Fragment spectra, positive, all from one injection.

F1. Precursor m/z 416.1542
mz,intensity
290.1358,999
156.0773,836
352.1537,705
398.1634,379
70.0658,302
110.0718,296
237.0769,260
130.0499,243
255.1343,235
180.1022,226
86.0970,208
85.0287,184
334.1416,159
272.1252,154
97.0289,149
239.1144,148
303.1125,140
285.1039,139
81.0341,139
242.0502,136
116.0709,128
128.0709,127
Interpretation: Small ions: 156.0773 C6H10N3O2+, 130.0499 C5H8NO3+, 128.0709 C6H10NO2+, 116.0709 C5H10NO2+, 110.0718 C5H8N3+, 97.0289 C5H5O2+, 86.0970 C5H12N+, 85.0287 C4H5O2+, 81.0341 C5H5O+, 70.0658 C4H8N+. Commonly read as 110.0718 (histidine immonium), 86.0970 (leucine or isoleucine immonium), 70.0658 (proline immonium), though other structures fit. Retention time: 168 s.

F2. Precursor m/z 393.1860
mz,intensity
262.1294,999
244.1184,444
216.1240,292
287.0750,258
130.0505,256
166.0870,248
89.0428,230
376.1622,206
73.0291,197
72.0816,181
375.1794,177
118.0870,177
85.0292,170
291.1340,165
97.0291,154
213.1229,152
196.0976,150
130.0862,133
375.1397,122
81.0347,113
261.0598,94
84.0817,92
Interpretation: Ranked ion formulas (unconfirmed): C16H29N2O9+ 0.84. Top candidate: [M+H]+ of C16H28N2O9. Under C16H29N2O9+: assigned ions: 376.1622 C16H26NO9+, 375.1794 C16H27N2O8+, 262.1294 C11H20NO6+, 244.1184 C11H18NO5+, 216.1240 C10H18NO4+, 196.0976 C10H14NO3+, 166.0870 C9H12NO2+, 130.0862 C6H12NO2+, 130.0505 C5H8NO3+, 118.0870 C5H12NO2+, 97.0291 C5H5O2+, 85.0292 C4H5O2+, 84.0817 C5H10N+, 81.0347 C5H5O+, 73.0291 C3H5O2+, 72.0816 C4H10N+. Losses from the precursor: NH3 to 376.1622, C6H12O6 to 213.1229. Retention time: 174 s.

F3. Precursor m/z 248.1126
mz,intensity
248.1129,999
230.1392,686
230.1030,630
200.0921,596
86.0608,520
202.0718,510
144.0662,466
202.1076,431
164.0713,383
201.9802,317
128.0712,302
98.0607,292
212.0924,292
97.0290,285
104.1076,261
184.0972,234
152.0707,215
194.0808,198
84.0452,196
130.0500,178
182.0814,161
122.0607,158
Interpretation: Composition C10H18NO6+; not identified further. Retention time: 180 s.
Fragment ions: 84.0452 = C4H6NO+; 86.0608 = C4H8NO+; 97.0290 = C5H5O2+; 98.0607 = C5H8NO+; 104.1076 = C5H14NO+; 122.0607 = C7H8NO+; 128.0712 = C6H10NO2+; 130.0500 = C5H8NO3+; 144.0662 = C6H10NO3+; 152.0707 = C8H10NO2+ (C2H8O4 lost); 164.0713 = C9H10NO2+ (CH8O4 lost); 182.0814 = C9H12NO3+ (CH6O3 lost); 184.0972 = C9H14NO3+ (CH2O2 + H2O lost); 200.0921 = C9H14NO4+ (CH4O2 lost); 202.0718 = C8H12NO5+ (C2H6O lost); 202.1076 = C9H16NO4+ (CH2O2 lost); 212.0924 = C10H14NO4+ (2 H2O lost); 230.1030 = C10H16NO5+ (H2O lost); 248.1129 = precursor

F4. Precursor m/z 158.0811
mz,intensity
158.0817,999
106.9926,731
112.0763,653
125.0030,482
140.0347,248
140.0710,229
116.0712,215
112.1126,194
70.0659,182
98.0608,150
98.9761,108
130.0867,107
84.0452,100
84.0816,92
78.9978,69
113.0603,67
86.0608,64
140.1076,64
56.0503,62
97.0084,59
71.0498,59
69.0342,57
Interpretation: Composition C7H12NO3+; not identified further. Retention time: 196 s.

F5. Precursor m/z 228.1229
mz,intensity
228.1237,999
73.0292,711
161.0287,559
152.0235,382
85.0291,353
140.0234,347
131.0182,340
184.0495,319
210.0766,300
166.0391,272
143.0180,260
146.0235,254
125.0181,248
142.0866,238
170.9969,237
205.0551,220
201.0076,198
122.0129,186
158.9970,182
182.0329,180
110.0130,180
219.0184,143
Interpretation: Composition C11H18NO4+; not identified further. Much of the strong signal is not assigned to this ion. Retention time: 192 s.

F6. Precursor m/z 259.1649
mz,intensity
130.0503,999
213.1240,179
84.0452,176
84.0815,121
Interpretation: C12H23N2O4+; most likely C12H22N2O4 as [M+H]+. No structure assigned. Class: Carboxylic acids and derivatives. Retention time: 180 s.
Fragment ions: 84.0452 = C4H6NO+; 84.0815 = C5H10N+; 130.0503 = C5H8NO3+; 213.1240 = C10H17N2O3+ (C2H6O lost)

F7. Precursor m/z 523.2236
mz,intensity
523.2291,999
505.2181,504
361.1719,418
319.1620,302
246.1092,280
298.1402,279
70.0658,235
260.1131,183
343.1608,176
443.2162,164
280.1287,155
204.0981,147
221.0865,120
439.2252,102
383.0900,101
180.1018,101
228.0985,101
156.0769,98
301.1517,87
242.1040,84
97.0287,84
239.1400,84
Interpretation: Ranked ion formulas (unconfirmed): C20H35N4O12+ 0.14. Losses from the precursor: C6H10O5 to 361.1719, C6H12O6 to 343.1608. Small ions: 156.0769 C6H10N3O2+, 97.0287 C5H5O2+, 70.0658 C4H8N+. Commonly read as 70.0658 (proline immonium), though other structures fit. Retention time: 184 s.

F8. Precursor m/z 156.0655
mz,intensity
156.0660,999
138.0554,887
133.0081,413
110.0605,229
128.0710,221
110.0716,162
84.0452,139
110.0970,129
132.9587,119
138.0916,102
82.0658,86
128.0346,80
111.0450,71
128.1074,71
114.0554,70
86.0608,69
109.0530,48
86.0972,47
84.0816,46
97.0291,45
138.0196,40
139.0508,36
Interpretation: C7H10NO3+; most likely C7H9NO3 as [M+H]+. No structure assigned. Retention time: 193 s.
Fragment ions: 82.0658 = C5H8N+ (C2H2O3 lost); 84.0452 = C4H6NO+ (C3H4O2 lost); 84.0816 = C5H10N+ (C2O3 lost); 86.0608 = C4H8NO+ (C3H2O2 lost); 97.0291 = C5H5O2+ (C2H5NO lost); 110.0605 = C6H8NO+ (CH2O2 lost); 111.0450 = C6H7O2+ (CH3NO lost); 114.0554 = C5H8NO2+ (C2H2O lost); 128.0346 = C5H6NO3+ (C2H4 lost); 128.0710 = C6H10NO2+ (CO lost); 138.0554 = C7H8NO2+ (H2O lost); 156.0660 = precursor

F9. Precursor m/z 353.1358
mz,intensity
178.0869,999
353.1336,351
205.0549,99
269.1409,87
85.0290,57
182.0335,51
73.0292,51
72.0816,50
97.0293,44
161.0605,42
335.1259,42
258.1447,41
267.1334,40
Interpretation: Small ions: 85.0290 C4H5O2+, 73.0292 C3H5O2+. Retention time: 197 s.

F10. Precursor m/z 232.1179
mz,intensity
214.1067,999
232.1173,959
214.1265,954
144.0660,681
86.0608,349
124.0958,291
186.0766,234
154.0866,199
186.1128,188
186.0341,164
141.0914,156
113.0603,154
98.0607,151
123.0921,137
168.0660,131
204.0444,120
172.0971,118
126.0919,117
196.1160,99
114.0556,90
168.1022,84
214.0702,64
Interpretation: Losses from the precursor: CH2O2 to 186.1128, C2H6O to 186.0766, C2H4O2 to 172.0971, C6H10O4 to 86.0608. Small ions: 154.0866 C8H12NO2+, 144.0660 C6H10NO3+, 141.0914 C8H13O2+, 126.0919 C7H12NO+, 123.0921 C7H11N2+, 114.0556 C5H8NO2+, 113.0603 C6H9O2+, 98.0607 C5H8NO+, 86.0608 C4H8NO+. Retention time: 177 s.

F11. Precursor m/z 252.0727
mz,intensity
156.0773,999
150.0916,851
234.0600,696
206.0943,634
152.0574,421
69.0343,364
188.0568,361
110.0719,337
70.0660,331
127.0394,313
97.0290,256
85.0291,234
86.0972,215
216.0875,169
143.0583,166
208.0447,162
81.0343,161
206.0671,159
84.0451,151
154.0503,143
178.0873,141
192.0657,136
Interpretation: Losses from the precursor: CH2O2 to 206.0671, CH2O2 + H2O to 188.0568. Small ions: 156.0773 C6H10N3O2+, 110.0719 C5H8N3+, 85.0291 C4H5O2+, 84.0451 C4H6NO+. Commonly read as 110.0719 (histidine immonium), 84.0451 (glutamate or glutamine fragment), though other structures fit. Retention time: 187 s.

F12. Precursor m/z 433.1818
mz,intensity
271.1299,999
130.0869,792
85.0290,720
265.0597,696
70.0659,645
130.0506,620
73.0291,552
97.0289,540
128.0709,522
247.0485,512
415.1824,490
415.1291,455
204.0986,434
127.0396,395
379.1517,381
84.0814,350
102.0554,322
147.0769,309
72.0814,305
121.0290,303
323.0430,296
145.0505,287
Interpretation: Losses from the precursor: 3 H2O to 379.1517, C6H10O5 to 271.1299. Small ions: 147.0769 C5H11N2O3+, 145.0505 C6H9O4+, 130.0869 C6H12NO2+, 130.0506 C5H8NO3+, 128.0709 C6H10NO2+, 127.0396 C6H7O3+, 102.0554 C4H8NO2+, 97.0289 C5H5O2+, 85.0290 C4H5O2+, 84.0814 C5H10N+, 73.0291 C3H5O2+, 72.0814 C4H10N+, 70.0659 C4H8N+. Commonly read as 84.0814 (lysine or pipecolate immonium), 70.0659 (proline immonium), though other structures fit. Retention time: 193 s.

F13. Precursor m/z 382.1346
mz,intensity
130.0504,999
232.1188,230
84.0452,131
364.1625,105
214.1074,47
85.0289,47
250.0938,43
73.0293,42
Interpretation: Small ions: 130.0504 C5H8NO3+, 84.0452 C4H6NO+. Retention time: 185 s.

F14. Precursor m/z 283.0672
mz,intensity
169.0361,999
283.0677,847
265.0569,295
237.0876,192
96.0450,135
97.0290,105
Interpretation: C10H11N4O6+; most likely C10H10N4O6 as [M+H]+. No structure assigned. Retention time: 187 s.
Fragment ions: 96.0450 = C5H6NO+; 97.0290 = C5H5O2+; 169.0361 = C5H5N4O3+; 283.0677 = precursor

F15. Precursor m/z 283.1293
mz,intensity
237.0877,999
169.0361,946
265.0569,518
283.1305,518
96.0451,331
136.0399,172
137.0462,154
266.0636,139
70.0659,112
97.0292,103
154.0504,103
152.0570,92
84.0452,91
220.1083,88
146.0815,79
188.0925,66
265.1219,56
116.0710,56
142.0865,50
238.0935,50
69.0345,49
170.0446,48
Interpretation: Losses from the precursor: C2H6O to 237.0877. Small ions: 154.0504 C7H8NO3+, 146.0815 C6H12NO3+, 137.0462 C5H5N4O+, 116.0710 C5H10NO2+, 97.0292 C5H5O2+, 96.0451 C5H6NO+, 84.0452 C4H6NO+, 70.0659 C4H8N+. Retention time: 175 s.

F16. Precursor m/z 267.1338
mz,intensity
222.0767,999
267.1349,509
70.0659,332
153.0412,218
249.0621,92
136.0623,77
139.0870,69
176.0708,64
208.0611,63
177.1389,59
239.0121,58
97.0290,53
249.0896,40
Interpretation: Best ion formula, uncertain: C13H19N2O4+. This spectrum alone may not be enough to confirm it. Retention time: 175 s.
Fragment ions: 70.0659 = C4H8N+; 97.0290 = C5H5O2+; 139.0870 = C7H11N2O+; 176.0708 = C10H10NO2+ (C3H9NO2 lost); 177.1389 = C11H17N2+ (C2H2O4 lost); 208.0611 = C10H10NO4+ (C3H9N lost); 222.0767 = C11H12NO4+ (C2H7N lost); 267.1349 = precursor

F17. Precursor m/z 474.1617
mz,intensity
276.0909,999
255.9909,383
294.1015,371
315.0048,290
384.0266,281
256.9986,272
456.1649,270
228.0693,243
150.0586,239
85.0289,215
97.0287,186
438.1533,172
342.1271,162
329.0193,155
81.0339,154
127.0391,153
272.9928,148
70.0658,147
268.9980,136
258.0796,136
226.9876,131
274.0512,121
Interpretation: C17H32NO12S+; most likely C17H31NO12S as [M+H]+. No structure assigned. Retention time: 174 s.
Fragment ions: 70.0658 = C4H8N+; 81.0339 = C5H5O+; 85.0289 = C4H5O2+; 97.0287 = C5H5O2+; 127.0391 = C6H7O3+; 150.0586 = C5H12NO2S+; 226.9876 = C5H7O8S+; 228.0693 = C10H14NO3S+; 258.0796 = C11H16NO4S+; 268.9980 = C7H9O9S+; 272.9928 = C6H9O10S+; 276.0909 = C11H18NO5S+; 294.1015 = C11H20NO6S+; 329.0193 = C9H13O11S+

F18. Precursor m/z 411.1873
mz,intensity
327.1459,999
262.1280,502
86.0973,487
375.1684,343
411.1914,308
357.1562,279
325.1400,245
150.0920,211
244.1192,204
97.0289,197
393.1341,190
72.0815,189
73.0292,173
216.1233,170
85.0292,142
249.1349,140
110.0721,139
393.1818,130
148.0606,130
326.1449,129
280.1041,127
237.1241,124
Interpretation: Ranked ion formulas (unconfirmed): C18H27N4O7+ 0.18. Losses from the precursor: 2 H2O to 375.1684, 3 H2O to 357.1562, C6H10O5 to 249.1349. Small ions: 150.0920 C9H12NO+, 110.0721 C5H8N3+, 97.0289 C5H5O2+, 86.0973 C5H12N+, 85.0292 C4H5O2+, 73.0292 C3H5O2+, 72.0815 C4H10N+. Commonly read as 86.0973 (leucine or isoleucine immonium), though other structures fit. Retention time: 197 s.

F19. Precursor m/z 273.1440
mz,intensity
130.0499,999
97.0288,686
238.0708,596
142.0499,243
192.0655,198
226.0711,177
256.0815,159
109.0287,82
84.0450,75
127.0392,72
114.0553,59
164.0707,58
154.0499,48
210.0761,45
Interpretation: Best ion formula, uncertain: C12H21N2O5+. Another ion of the same compound would help confirm this. Retention time: 169 s.
Fragment ions: 84.0450 = C4H6NO+; 97.0288 = C5H5O2+; 109.0287 = C6H5O2+; 114.0553 = C5H8NO2+; 127.0392 = C6H7O3+; 130.0499 = C5H8NO3+; 142.0499 = C6H8NO3+; 154.0499 = C7H8NO3+; 164.0707 = C9H10NO2+; 192.0655 = C10H10NO3+ (C2H11NO2 lost); 210.0761 = C10H12NO4+ (C2H9NO lost)

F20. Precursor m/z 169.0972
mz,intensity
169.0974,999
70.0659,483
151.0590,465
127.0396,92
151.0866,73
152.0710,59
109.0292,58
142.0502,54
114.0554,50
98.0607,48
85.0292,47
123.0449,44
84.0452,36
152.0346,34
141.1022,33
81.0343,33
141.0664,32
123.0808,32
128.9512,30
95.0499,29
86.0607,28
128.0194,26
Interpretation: C8H13N2O2+; most likely C8H12N2O2 as [M+H]+. No structure assigned. Retention time: 187 s.
Structure candidates for C8H12N2O2 [M+H]+, most likely first: 38% Cyclo(-Ala-Pro), CC1N=C(O)C2CCCN2C1=O; 3% 4-oxo-4-[(2S)-pyrrolidin-2-yl]but-2-enamide, NC(=O)C=CC(=O)C1CCCN1; 59% something else
Fragment ions: 70.0659 = C4H8N+ (C4H5NO2 lost); 81.0343 = C5H5O+ (C3H8N2O lost); 84.0452 = C4H6NO+ (C4H7NO lost); 85.0292 = C4H5O2+ (C4H8N2 lost); 86.0607 = C4H8NO+ (C4H5NO lost); 95.0499 = C6H7O+ (C2H6N2O lost); 98.0607 = C5H8NO+ (C3H5NO lost); 109.0292 = C6H5O2+ (C2H8N2 lost); 114.0554 = C5H8NO2+ (C3H5N lost); 123.0449 = C7H7O2+ (CH6N2 lost); 141.0664 = C6H9N2O2+ (C2H4 lost); 141.1022 = C7H13N2O+ (CO lost); 151.0866 = C8H11N2O+ (H2O lost); 152.0710 = C8H10NO2+ (NH3 lost); 169.0974 = precursor

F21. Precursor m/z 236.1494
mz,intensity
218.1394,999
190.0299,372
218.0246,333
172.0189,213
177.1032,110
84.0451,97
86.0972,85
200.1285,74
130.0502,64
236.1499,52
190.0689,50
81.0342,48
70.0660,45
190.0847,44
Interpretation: C10H22NO5+; most likely C10H21NO5 as [M+H]+. No structure assigned. Retention time: 182 s.

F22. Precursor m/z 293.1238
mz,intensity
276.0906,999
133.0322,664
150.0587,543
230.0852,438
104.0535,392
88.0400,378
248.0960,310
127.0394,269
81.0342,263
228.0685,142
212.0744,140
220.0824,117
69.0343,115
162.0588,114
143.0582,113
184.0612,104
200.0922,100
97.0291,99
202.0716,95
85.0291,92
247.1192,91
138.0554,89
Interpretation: Small ions: 138.0554 C7H8NO2+, 127.0394 C6H7O3+, 97.0291 C5H5O2+, 88.0400 C3H6NO2+, 85.0291 C4H5O2+, 81.0342 C5H5O+, 69.0343 C4H5O+. Retention time: 172 s.

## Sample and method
Source given for the study: cereal vinegar sediment (food)
Instrument: Q Exactive HF-X
Extract: 80% methanol
Method: positive mode, HSS T3, Q Exactive HF-X
Material: cereal vinegar sediment
Dataset: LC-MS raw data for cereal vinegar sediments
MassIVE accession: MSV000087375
